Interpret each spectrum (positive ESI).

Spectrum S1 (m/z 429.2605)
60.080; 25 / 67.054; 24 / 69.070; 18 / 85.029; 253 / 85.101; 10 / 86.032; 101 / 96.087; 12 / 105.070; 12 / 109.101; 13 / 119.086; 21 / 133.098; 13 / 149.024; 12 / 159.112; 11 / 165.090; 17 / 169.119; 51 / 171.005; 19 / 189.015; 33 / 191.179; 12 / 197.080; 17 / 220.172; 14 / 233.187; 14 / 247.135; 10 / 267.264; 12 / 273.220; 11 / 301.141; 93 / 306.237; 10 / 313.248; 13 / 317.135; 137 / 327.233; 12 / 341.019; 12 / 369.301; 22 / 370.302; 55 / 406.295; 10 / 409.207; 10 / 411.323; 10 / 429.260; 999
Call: Tentative composition C24H38NaO5+.
Fragment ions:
  67.054: C5H7+
  69.070: C5H9+
  85.029: C4H5O2+
  105.070: C8H9+
  109.101: C8H13+
  119.086: C9H11+
  149.024: C8H5O3+
  165.090: C10H13O2+
  169.119: C8H18NaO2+
  189.015: C8H6NaO4+
  191.179: C14H23+
  197.080: C10H13O4+
  233.187: C14H26NaO+
  273.220: C19H29O+
  301.141: C16H22NaO4+
  313.248: C20H34NaO+
  317.135: C16H22NaO5+
  429.260: C24H38NaO5+ precursor

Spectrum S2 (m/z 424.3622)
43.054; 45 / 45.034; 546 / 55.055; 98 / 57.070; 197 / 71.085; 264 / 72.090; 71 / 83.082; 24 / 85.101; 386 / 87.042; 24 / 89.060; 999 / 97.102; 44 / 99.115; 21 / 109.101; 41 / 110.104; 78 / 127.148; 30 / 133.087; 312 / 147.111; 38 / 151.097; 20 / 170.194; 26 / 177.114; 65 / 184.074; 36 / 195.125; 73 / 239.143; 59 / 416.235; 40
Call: Likely Laureth-5, CCCCCCCCCCCCOCCOCCOCCOCCOCCO or a close isomer (C22H46O6, [M+NH4]+).
Fragment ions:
  43.054: C3H7+
  45.034: C2H5O+
  55.055: C4H7+
  57.070: C4H9+
  71.085: C5H11+
  85.101: C6H13+
  97.102: C7H13+
  109.101: C8H13+
Chance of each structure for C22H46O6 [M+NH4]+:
  Laureth-5, CCCCCCCCCCCCOCCOCCOCCOCCOCCO, p=0.73
  other, p=0.27

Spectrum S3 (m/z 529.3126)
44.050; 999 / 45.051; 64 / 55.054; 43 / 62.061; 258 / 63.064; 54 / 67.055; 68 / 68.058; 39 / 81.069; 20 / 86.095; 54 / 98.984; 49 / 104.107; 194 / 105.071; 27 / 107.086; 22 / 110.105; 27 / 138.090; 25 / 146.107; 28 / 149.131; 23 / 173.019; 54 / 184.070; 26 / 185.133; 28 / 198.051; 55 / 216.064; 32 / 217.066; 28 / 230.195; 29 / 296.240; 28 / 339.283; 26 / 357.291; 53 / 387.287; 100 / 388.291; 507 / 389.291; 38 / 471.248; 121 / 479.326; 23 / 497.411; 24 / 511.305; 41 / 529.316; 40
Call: Low-mass fragments fit 104.107 C5H14NO+, 67.055 C5H7+. Often a marker: 104.107 (choline); isomers are possible.

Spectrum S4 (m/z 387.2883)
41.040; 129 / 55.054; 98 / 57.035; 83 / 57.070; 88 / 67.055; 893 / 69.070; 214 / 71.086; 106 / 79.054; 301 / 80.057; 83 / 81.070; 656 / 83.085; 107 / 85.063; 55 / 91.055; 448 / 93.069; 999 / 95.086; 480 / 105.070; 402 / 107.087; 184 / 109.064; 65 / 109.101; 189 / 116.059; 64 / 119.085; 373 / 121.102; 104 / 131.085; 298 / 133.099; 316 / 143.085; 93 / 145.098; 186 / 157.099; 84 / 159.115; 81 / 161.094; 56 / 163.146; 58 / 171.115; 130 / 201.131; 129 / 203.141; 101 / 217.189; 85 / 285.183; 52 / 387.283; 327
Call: A weak lead: MG 22:5, C25H40O4, [M+H-H2O]+.
Fragment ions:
  55.054: C4H7+
  57.070: C4H9+
  67.055: C5H7+
  69.070: C5H9+
  71.086: C5H11+
  79.054: C6H7+
  81.070: C6H9+
  83.085: C6H11+
  93.069: C7H9+
  95.086: C7H11+
  105.070: C8H9+
  109.064: C7H9O+
  109.101: C8H13+
  119.085: C9H11+
  121.102: C9H13+
  131.085: C10H11+
  143.085: C11H11+

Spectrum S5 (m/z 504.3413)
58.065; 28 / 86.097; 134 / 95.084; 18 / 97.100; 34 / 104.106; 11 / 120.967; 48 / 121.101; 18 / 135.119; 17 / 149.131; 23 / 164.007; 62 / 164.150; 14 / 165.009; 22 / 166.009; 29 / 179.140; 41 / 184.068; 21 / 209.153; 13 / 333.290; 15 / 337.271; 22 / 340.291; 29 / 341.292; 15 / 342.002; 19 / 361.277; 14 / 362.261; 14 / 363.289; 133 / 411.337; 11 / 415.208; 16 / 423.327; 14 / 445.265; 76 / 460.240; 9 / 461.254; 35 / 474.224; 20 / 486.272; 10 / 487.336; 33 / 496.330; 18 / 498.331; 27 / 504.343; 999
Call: Low-mass fragments fit 121.101 C9H13+, 104.106 C5H14NO+, 97.100 C7H13+, 86.097 C5H12N+, 58.065 C3H8N+. Often a marker: 86.097 (leucine or isoleucine immonium); isomers are possible.

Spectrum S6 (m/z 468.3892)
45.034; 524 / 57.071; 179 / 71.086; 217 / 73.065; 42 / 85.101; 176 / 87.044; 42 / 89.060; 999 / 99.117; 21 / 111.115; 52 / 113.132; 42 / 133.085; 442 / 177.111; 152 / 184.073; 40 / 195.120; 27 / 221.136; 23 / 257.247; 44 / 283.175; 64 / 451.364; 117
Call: Tentatively Hexaethylene glycol monododecyl ether, CCCCCCCCCCCCOCCOCCOCCOCCOCCOCCO or a related isomer (C24H50O7, [M+NH4]+). Class: Organooxygen compounds.
Fragment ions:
  45.034: C2H5O+
  57.071: C4H9+
  71.086: C5H11+
  73.065: C4H9O+
  85.101: C6H13+
  87.044: C4H7O2+
  113.132: C8H17+
  257.247: C16H33O2+
  283.175: C12H27O7+
  451.364: C24H51O7+
Chance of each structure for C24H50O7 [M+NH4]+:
  Hexaethylene glycol monododecyl ether, CCCCCCCCCCCCOCCOCCOCCOCCOCCOCCO, p=0.55
  other, p=0.45

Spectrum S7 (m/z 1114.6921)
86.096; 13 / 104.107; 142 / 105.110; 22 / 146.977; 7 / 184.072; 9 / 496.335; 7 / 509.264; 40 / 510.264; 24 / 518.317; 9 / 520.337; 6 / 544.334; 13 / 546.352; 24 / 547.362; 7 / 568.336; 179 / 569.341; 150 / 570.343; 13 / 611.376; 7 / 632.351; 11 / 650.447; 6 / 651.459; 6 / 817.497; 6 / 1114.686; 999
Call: Low-mass fragments fit 104.107 C5H14NO+, 86.096 C5H12N+. Often a marker: 104.107 (choline); isomers are possible.

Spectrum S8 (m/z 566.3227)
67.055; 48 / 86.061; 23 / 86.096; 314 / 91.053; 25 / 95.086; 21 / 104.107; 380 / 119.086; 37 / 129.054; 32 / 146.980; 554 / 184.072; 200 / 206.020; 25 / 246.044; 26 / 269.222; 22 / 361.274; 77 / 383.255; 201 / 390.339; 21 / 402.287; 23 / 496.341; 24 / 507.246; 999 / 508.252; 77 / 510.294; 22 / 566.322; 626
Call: Probably LPC 20:4, C28H50NO7P, as [M+Na]+.
Fragment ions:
  67.055: C5H7+
  86.096: C5H12N+
  104.107: C5H14NO+
  146.980: C2H5NaO4P+
  361.274: C23H37O3+
  507.246: C25H41NaO7P+
  566.322: C28H50NNaO7P+ precursor

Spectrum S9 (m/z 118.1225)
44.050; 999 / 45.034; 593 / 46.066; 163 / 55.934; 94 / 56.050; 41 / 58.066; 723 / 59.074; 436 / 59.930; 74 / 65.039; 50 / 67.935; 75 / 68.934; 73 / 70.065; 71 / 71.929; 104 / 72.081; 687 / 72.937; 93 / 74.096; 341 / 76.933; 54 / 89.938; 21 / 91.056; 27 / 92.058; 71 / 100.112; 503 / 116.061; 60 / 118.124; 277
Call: Likely N,N-Diethylethanolamine, CCN(CC)CCO (C6H15NO, [M+H]+).
Fragment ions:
  44.050: C2H6N+
  45.034: C2H5O+
  56.050: C3H6N+
  58.066: C3H8N+
  70.065: C4H8N+
  72.081: C4H10N+
  74.096: C4H12N+
  100.112: C6H14N+
Chance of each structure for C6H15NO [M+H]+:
  N,N-Diethylethanolamine, CCN(CC)CCO, p=0.78
  other, p=0.22

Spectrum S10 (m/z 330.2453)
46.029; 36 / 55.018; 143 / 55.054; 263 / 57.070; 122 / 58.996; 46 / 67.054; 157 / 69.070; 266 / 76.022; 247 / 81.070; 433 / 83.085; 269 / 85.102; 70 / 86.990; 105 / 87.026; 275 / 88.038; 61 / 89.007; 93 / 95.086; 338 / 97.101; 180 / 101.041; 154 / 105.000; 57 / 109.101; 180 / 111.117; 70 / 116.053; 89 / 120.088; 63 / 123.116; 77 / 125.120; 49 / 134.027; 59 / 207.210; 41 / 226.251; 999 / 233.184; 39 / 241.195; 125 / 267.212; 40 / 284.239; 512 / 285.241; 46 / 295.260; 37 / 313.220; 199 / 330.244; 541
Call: Likely formula C18H35NO2S ([M+H]+, ion C18H36NO2S+). Class: Carboxylic acids and derivatives.
Fragment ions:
  55.018: C3H3O+
  55.054: C4H7+
  57.070: C4H9+
  58.996: C2H3S+
  67.054: C5H7+
  69.070: C5H9+
  76.022: C2H6NS+
  81.070: C6H9+
  83.085: C6H11+
  85.102: C6H13+
  86.990: C3H3OS+
  87.026: C4H7S+
  88.038: C3H6NO2+
  95.086: C7H11+
  97.101: C7H13+
  101.041: C5H9S+
  105.000: C3H5O2S+
  109.101: C8H13+
  111.117: C8H15+
  116.053: C5H10NS+
  123.116: C9H15+
  134.027: C4H8NO2S+
  207.210: C15H27+
  284.239: C17H34NS+
  313.220: C18H33O2S+
  330.244: C18H36NO2S+ precursor
Chance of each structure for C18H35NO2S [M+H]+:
  CCCCCCCCCCCCCCC1NC(C(=O)O)CS1 (in silico), p=0.21
  other, p=0.79

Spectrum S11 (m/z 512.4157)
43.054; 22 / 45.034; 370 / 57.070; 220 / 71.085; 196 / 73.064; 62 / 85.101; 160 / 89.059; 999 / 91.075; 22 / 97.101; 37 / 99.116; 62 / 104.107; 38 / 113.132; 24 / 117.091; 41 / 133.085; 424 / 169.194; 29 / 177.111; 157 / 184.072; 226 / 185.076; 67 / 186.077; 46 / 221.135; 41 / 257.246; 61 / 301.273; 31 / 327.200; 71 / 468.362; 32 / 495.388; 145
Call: Tentatively Dodecylheptaglycol, CCCCCCCCCCCCOCCOCCOCCOCCOCCOCCOCCO or a related isomer (C26H54O8, [M+NH4]+).
Fragment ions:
  45.034: C2H5O+
  57.070: C4H9+
  71.085: C5H11+
  73.064: C4H9O+
  85.101: C6H13+
  89.059: C4H9O2+
  99.116: C7H15+
  117.091: C6H13O2+
  133.085: C6H13O3+
  177.111: C8H17O4+
  184.072: C9H12O4+•
  257.246: C16H33O2+
  327.200: C14H31O8+
  495.388: C26H55O8+
Chance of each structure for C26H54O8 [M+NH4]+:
  Dodecylheptaglycol, CCCCCCCCCCCCOCCOCCOCCOCCOCCOCCOCCO, p=0.66
  other, p=0.34

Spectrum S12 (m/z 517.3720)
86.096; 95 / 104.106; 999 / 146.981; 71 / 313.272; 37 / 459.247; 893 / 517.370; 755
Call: Tentative composition C26H54NaO8+. Another ion of the same compound would help confirm this. Much of the strong signal is not assigned to this ion.

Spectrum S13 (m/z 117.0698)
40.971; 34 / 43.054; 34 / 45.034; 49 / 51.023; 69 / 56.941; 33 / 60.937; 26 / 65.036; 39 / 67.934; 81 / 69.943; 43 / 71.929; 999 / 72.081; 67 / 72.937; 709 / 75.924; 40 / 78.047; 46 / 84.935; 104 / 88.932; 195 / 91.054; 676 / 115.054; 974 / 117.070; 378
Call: Low-mass fragments fit 115.054 C9H7+, 91.054 C7H7+, 51.023 C4H3+. Often a marker: 91.054 (benzyl or tropylium); isomers are possible.

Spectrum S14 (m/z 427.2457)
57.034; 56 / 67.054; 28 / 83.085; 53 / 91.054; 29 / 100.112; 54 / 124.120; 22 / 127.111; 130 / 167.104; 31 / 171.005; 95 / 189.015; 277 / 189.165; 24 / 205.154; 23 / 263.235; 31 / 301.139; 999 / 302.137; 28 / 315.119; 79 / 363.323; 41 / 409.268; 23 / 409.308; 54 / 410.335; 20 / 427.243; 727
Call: Likely formula C24H36O5 ([M+Na]+, ion C24H36NaO5+).

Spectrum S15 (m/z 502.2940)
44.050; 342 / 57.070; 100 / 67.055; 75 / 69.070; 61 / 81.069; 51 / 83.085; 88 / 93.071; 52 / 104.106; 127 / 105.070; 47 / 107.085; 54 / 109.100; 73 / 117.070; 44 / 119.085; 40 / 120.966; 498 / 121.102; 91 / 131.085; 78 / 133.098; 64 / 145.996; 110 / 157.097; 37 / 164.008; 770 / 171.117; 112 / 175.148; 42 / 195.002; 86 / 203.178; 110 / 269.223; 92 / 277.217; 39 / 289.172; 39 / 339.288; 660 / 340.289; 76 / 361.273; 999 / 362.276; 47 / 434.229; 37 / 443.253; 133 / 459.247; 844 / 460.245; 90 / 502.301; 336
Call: Low-mass fragments fit 171.117 C13H15+, 131.085 C10H11+, 121.102 C9H13+, 107.085 C8H11+, 83.085 C6H11+, 81.069 C6H9+, 69.070 C5H9+, 67.055 C5H7+, 57.070 C4H9+.

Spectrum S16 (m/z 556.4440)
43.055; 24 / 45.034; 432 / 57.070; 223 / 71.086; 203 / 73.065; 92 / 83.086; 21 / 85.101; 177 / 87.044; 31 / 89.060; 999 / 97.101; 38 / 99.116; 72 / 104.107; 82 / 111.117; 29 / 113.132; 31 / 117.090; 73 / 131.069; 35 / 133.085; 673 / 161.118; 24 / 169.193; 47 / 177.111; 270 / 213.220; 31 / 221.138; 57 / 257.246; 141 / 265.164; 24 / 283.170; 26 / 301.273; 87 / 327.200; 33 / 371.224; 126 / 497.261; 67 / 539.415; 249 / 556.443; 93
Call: Tentatively Octaethylene glycol monododecyl ether, CCCCCCCCCCCCOCCOCCOCCOCCOCCOCCOCCOCCO or a related isomer (C28H58O9, [M+NH4]+).
Fragment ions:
  45.034: C2H5O+
  57.070: C4H9+
  71.086: C5H11+
  73.065: C4H9O+
  85.101: C6H13+
  89.060: C4H9O2+
  99.116: C7H15+
  117.090: C6H13O2+
  133.085: C6H13O3+
  177.111: C8H17O4+
  221.138: C10H21O5+
  301.273: C18H37O3+
  539.415: C28H59O9+
  556.443: C28H62NO9+ precursor
Chance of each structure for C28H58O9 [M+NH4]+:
  Octaethylene glycol monododecyl ether, CCCCCCCCCCCCOCCOCCOCCOCCOCCOCCOCCOCCO, p=0.56
  other, p=0.44

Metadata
Organism: Homo sapiens
MS platform: 6545 Q-TOF LC/MS
Title: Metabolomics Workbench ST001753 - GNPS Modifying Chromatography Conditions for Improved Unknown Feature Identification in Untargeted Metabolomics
Keywords: GNPS
